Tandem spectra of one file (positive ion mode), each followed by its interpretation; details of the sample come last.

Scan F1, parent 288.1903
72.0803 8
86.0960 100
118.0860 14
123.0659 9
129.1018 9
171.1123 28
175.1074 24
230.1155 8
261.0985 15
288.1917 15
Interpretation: Candidate ion formulas, none certain: C13H26N3O4+ 0.48. By mass alone: 118.0860 C5H12NO2+, 86.0960 C5H12N+, 72.0803 C4H10N+. Often a marker: 86.0960 (leucine or isoleucine immonium); isomers are possible. Eluted at 114 s.

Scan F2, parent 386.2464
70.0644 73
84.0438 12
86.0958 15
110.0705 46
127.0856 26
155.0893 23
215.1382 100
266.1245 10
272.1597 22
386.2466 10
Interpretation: Candidate ion formulas, none certain: C19H36N3O3S+ 0.11. By mass alone: 86.0958 C5H12N+, 70.0644 C4H8N+. Often a marker: 86.0958 (leucine or isoleucine immonium), 70.0644 (proline immonium); isomers are possible. Eluted at 88 s.

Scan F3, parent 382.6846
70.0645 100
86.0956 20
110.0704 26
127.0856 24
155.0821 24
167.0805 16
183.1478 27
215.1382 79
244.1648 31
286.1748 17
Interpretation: By mass alone: 86.0956 C5H12N+, 70.0645 C4H8N+. Often a marker: 86.0956 (leucine or isoleucine immonium), 70.0645 (proline immonium); isomers are possible. Eluted at 103 s.

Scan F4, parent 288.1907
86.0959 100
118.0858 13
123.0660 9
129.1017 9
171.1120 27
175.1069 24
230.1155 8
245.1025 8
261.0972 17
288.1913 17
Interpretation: Candidate ion formulas, none certain: C13H26N3O4+ 0.44. By mass alone: 118.0858 C5H12NO2+, 86.0959 C5H12N+. Often a marker: 86.0959 (leucine or isoleucine immonium); isomers are possible. Eluted at 111 s.

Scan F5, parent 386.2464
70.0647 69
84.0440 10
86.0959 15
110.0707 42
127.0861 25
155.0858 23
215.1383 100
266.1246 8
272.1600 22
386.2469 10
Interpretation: Candidate ion formulas, none certain: C19H36N3O3S+ 0.12. By mass alone: 86.0959 C5H12N+, 70.0647 C4H8N+. Often a marker: 86.0959 (leucine or isoleucine immonium), 70.0647 (proline immonium); isomers are possible. Eluted at 89 s.

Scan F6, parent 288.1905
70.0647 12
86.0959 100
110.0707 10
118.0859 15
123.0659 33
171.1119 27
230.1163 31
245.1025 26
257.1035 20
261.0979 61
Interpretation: Tentative composition C13H26N3O4+. Confidence 0.72. Eluted at 84 s.
Structure candidates for C13H25N3O4 [M+H]+, most likely first: Leu-Gly-Val, CC(C)CC(N)C(=O)NCC(=O)NC(C(=O)O)C(C)C (12%) | Ile-Gly-Val, CCC(C)C(N)C(=O)NCC(=O)NC(C(=O)O)C(C)C (9%) | something else (79%)

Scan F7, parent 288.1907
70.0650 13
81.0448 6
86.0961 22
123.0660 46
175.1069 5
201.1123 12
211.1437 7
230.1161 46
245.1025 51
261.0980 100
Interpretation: Tentative composition C13H26N3O4+. Some main peaks are unassigned, so the spectrum may be mixed. Eluted at 129 s.

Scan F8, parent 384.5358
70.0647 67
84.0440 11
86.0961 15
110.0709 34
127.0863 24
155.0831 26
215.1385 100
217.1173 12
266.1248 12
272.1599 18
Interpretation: By mass alone: 86.0961 C5H12N+, 70.0647 C4H8N+. Often a marker: 70.0647 (proline immonium); isomers are possible. Eluted at 92 s.

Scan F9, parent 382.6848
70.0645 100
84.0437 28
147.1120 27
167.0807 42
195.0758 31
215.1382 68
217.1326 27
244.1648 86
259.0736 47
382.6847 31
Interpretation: By mass alone: 70.0645 C4H8N+. Often a marker: 70.0645 (proline immonium); isomers are possible. Eluted at 118 s.

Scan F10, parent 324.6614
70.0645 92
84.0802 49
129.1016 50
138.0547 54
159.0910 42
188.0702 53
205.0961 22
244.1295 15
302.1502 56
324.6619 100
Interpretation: By mass alone: 84.0802 C5H10N+, 70.0645 C4H8N+. Often a marker: 84.0802 (lysine or pipecolate immonium), 70.0645 (proline immonium); isomers are possible. Eluted at 111 s.

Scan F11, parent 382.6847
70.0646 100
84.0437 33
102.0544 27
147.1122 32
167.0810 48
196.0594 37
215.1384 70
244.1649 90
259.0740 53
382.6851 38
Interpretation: By mass alone: 102.0544 C4H8NO2+, 70.0646 C4H8N+. Often a marker: 70.0646 (proline immonium); isomers are possible. Eluted at 119 s.

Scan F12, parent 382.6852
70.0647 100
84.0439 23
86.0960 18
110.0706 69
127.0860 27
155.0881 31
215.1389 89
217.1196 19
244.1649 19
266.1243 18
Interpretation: By mass alone: 86.0960 C5H12N+, 70.0647 C4H8N+. Often a marker: 86.0960 (leucine or isoleucine immonium), 70.0647 (proline immonium); isomers are possible. Eluted at 90 s.

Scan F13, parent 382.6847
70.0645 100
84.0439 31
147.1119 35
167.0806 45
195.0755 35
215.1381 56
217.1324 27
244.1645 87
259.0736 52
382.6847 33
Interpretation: By mass alone: 70.0645 C4H8N+. Often a marker: 70.0645 (proline immonium); isomers are possible. Eluted at 121 s.

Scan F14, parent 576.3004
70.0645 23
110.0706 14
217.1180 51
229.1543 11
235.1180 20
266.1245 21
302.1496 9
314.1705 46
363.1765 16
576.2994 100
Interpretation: By mass alone: 70.0645 C4H8N+. Often a marker: 70.0645 (proline immonium); isomers are possible. Eluted at 100 s.

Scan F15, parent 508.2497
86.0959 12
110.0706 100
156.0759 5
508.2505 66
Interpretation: Composition C22H34N7O7+; not identified further. Likely class: Polypeptides. A better scan would help confirm this. Confidence 0.94. Eluted at 86 s.

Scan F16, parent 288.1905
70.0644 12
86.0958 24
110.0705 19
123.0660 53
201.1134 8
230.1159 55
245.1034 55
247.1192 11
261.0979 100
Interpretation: Tentative composition C13H26N3O4+. A better scan would help confirm this. Some main peaks are unassigned, so the spectrum may be mixed. Eluted at 128 s.

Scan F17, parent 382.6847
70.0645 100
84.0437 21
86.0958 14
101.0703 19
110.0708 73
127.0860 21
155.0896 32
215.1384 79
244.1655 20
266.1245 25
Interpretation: By mass alone: 101.0703 C4H9N2O+, 86.0958 C5H12N+, 70.0645 C4H8N+. Often a marker: 70.0645 (proline immonium); isomers are possible. Eluted at 89 s.

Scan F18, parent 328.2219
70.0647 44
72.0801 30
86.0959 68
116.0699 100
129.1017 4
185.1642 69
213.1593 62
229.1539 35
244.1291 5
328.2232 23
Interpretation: [M+H]+ of C16H29N3O4; a weak lead is Leu-Val-Pro, CC(C)CC(N)C(=O)NC(C(=O)N1CCCC1C(=O)O)C(C)C or something close to it. Confidence 0.52. Eluted at 109 s.
Structure candidates for C16H29N3O4 [M+H]+, most likely first: Ile-Val-Pro, CCC(C)C(N)C(=O)NC(C(=O)N1CCCC1C(=O)O)C(C)C (10%) | Val-Ile-Pro, CCC(C)C(NC(=O)C(N)C(C)C)C(=O)N1CCCC1C(=O)O (8%) | Leu-Val-Pro, CC(C)CC(N)C(=O)NC(C(=O)N1CCCC1C(=O)O)C(C)C (6%) | Val-Leu-Pro, CC(C)CC(NC(=O)C(N)C(C)C)C(=O)N1CCCC1C(=O)O (4%) | something else (72%)

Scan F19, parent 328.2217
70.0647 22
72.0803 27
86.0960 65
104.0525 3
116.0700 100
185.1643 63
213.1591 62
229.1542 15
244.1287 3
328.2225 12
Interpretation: [M+H]+ of C16H29N3O4; a weak lead is Leu-Val-Pro, CC(C)CC(N)C(=O)NC(C(=O)N1CCCC1C(=O)O)C(C)C or something close to it. Confidence 0.52. Eluted at 95 s.
Structure candidates for C16H29N3O4 [M+H]+, most likely first: Ile-Val-Pro, CCC(C)C(N)C(=O)NC(C(=O)N1CCCC1C(=O)O)C(C)C (10%) | Val-Ile-Pro, CCC(C)C(NC(=O)C(N)C(C)C)C(=O)N1CCCC1C(=O)O (8%) | Leu-Val-Pro, CC(C)CC(N)C(=O)NC(C(=O)N1CCCC1C(=O)O)C(C)C (6%) | Val-Leu-Pro, CC(C)CC(NC(=O)C(N)C(C)C)C(=O)N1CCCC1C(=O)O (4%) | something else (72%)

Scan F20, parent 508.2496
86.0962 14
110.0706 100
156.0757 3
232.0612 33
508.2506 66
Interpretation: Composition C22H34N7O7+; not identified further. A better scan would help confirm this. Confidence 0.94. Eluted at 88 s.

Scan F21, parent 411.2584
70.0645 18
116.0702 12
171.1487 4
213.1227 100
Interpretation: [M+H]+ of C20H34N4O5; probably CC(C)C(N)C(=O)NC(C(=O)N1CCCC1C(=O)N1CCCC1C(=O)O)C(C)C or a near isomer. Confidence 0.75. Eluted at 85 s.
Structure candidates for C20H34N4O5 [M+H]+, most likely first: CC(C)C(N)C(=O)NC(C(=O)N1CCCC1C(=O)N1CCCC1C(=O)O)C(C)C (75%) | something else (25%)

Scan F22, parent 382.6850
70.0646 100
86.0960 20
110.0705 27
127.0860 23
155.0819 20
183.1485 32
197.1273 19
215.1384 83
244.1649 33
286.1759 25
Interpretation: By mass alone: 86.0960 C5H12N+, 70.0646 C4H8N+. Often a marker: 86.0960 (leucine or isoleucine immonium), 70.0646 (proline immonium); isomers are possible. Eluted at 105 s.

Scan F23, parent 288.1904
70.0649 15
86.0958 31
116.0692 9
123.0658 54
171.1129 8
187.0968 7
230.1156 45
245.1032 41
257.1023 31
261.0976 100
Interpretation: Tentative composition C13H26N3O4+. Some main peaks are unassigned, so the spectrum may be mixed. Eluted at 126 s.

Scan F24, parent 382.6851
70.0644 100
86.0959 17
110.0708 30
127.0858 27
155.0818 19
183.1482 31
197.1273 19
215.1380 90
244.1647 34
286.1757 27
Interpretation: By mass alone: 86.0959 C5H12N+, 70.0644 C4H8N+. Often a marker: 86.0959 (leucine or isoleucine immonium), 70.0644 (proline immonium); isomers are possible. Eluted at 104 s.

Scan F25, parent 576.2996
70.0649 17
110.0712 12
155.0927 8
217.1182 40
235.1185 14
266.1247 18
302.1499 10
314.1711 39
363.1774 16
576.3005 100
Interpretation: By mass alone: 70.0649 C4H8N+. Often a marker: 70.0649 (proline immonium); isomers are possible. Eluted at 99 s.

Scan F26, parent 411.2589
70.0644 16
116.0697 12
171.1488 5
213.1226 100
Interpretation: [M+H]+ of C20H34N4O5; probably CC(C)C(N)C(=O)NC(C(=O)N1CCCC1C(=O)N1CCCC1C(=O)O)C(C)C or a near isomer. Confidence 0.75. Eluted at 88 s.
Structure candidates for C20H34N4O5 [M+H]+, most likely first: CC(C)C(N)C(=O)NC(C(=O)N1CCCC1C(=O)N1CCCC1C(=O)O)C(C)C (75%) | something else (25%)

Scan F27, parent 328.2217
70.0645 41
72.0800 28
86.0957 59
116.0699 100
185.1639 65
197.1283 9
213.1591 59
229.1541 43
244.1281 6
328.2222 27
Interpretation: [M+H]+ of C16H29N3O4; a weak lead is Leu-Val-Pro, CC(C)CC(N)C(=O)NC(C(=O)N1CCCC1C(=O)O)C(C)C or something close to it. Confidence 0.52. Eluted at 110 s.
Structure candidates for C16H29N3O4 [M+H]+, most likely first: Ile-Val-Pro, CCC(C)C(N)C(=O)NC(C(=O)N1CCCC1C(=O)O)C(C)C (10%) | Val-Ile-Pro, CCC(C)C(NC(=O)C(N)C(C)C)C(=O)N1CCCC1C(=O)O (8%) | Leu-Val-Pro, CC(C)CC(N)C(=O)NC(C(=O)N1CCCC1C(=O)O)C(C)C (6%) | Val-Leu-Pro, CC(C)CC(NC(=O)C(N)C(C)C)C(=O)N1CCCC1C(=O)O (4%) | something else (72%)

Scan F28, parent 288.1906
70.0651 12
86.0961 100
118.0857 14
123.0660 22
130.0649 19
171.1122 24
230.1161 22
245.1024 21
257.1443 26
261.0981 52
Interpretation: Tentative composition C13H26N3O4+. A better scan would help confirm this. Confidence 0.71. Eluted at 97 s.
Structure candidates for C13H25N3O4 [M+H]+, most likely first: Leu-Gly-Val, CC(C)CC(N)C(=O)NCC(=O)NC(C(=O)O)C(C)C (8%) | Ile-Gly-Val, CCC(C)C(N)C(=O)NCC(=O)NC(C(=O)O)C(C)C (6%) | something else (86%)

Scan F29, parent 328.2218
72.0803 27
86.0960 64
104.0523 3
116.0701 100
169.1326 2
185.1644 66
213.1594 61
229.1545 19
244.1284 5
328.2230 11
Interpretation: [M+H]+ of C16H29N3O4; a weak lead is Leu-Val-Pro, CC(C)CC(N)C(=O)NC(C(=O)N1CCCC1C(=O)O)C(C)C or something close to it. Likely class: Carboxylic acids and derivatives. Confidence 0.52. Eluted at 93 s.
Structure candidates for C16H29N3O4 [M+H]+, most likely first: Ile-Val-Pro, CCC(C)C(N)C(=O)NC(C(=O)N1CCCC1C(=O)O)C(C)C (10%) | Val-Ile-Pro, CCC(C)C(NC(=O)C(N)C(C)C)C(=O)N1CCCC1C(=O)O (8%) | Leu-Val-Pro, CC(C)CC(N)C(=O)NC(C(=O)N1CCCC1C(=O)O)C(C)C (6%) | Val-Leu-Pro, CC(C)CC(NC(=O)C(N)C(C)C)C(=O)N1CCCC1C(=O)O (4%) | something else (72%)

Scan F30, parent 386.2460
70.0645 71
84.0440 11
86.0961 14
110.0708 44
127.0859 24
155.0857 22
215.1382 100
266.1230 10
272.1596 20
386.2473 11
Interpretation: By mass alone: 86.0961 C5H12N+, 70.0645 C4H8N+. Often a marker: 70.0645 (proline immonium); isomers are possible. Eluted at 90 s.

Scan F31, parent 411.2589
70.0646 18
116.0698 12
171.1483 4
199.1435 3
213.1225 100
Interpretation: [M+H]+ of C20H34N4O5; probably CC(C)C(N)C(=O)NC(C(=O)N1CCCC1C(=O)N1CCCC1C(=O)O)C(C)C or a near isomer. Likely class: Polypeptides. Confidence 0.75. Eluted at 87 s.
Structure candidates for C20H34N4O5 [M+H]+, most likely first: CC(C)C(N)C(=O)NC(C(=O)N1CCCC1C(=O)N1CCCC1C(=O)O)C(C)C (75%) | something else (25%)

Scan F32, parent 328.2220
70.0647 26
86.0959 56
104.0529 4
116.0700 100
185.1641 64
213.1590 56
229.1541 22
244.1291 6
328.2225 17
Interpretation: [M+H]+ of C16H29N3O4; a weak lead is Leu-Val-Pro, CC(C)CC(N)C(=O)NC(C(=O)N1CCCC1C(=O)O)C(C)C or something close to it. Likely class: Carboxylic acids and derivatives. Confidence 0.52. Eluted at 92 s.
Structure candidates for C16H29N3O4 [M+H]+, most likely first: Ile-Val-Pro, CCC(C)C(N)C(=O)NC(C(=O)N1CCCC1C(=O)O)C(C)C (10%) | Val-Ile-Pro, CCC(C)C(NC(=O)C(N)C(C)C)C(=O)N1CCCC1C(=O)O (8%) | Leu-Val-Pro, CC(C)CC(N)C(=O)NC(C(=O)N1CCCC1C(=O)O)C(C)C (6%) | Val-Leu-Pro, CC(C)CC(NC(=O)C(N)C(C)C)C(=O)N1CCCC1C(=O)O (4%) | something else (72%)

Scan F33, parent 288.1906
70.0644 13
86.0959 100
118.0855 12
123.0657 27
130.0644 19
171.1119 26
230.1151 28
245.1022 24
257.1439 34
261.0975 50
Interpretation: Tentative composition C13H26N3O4+. A better scan would help confirm this. Confidence 0.71. Eluted at 96 s.
Structure candidates for C13H25N3O4 [M+H]+, most likely first: Leu-Gly-Val, CC(C)CC(N)C(=O)NCC(=O)NC(C(=O)O)C(C)C (8%) | Ile-Gly-Val, CCC(C)C(N)C(=O)NCC(=O)NC(C(=O)O)C(C)C (6%) | something else (86%)

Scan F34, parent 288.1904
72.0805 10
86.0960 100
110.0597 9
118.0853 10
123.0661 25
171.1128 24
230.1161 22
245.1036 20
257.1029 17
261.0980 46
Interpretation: Tentative composition C13H26N3O4+. Confidence 0.72. Eluted at 99 s.
Structure candidates for C13H25N3O4 [M+H]+, most likely first: Leu-Gly-Val, CC(C)CC(N)C(=O)NCC(=O)NC(C(=O)O)C(C)C (12%) | Ile-Gly-Val, CCC(C)C(N)C(=O)NCC(=O)NC(C(=O)O)C(C)C (9%) | something else (79%)

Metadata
Organism: Burkholderia cenocepacia
MS platform: impact II
Preparation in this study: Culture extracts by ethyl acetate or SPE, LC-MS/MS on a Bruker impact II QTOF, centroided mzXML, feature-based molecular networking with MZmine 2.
Medium: LB
Extract: solid-phase extraction
Strain: C5424
Treatment: untreated control
Time: 24 h
Title: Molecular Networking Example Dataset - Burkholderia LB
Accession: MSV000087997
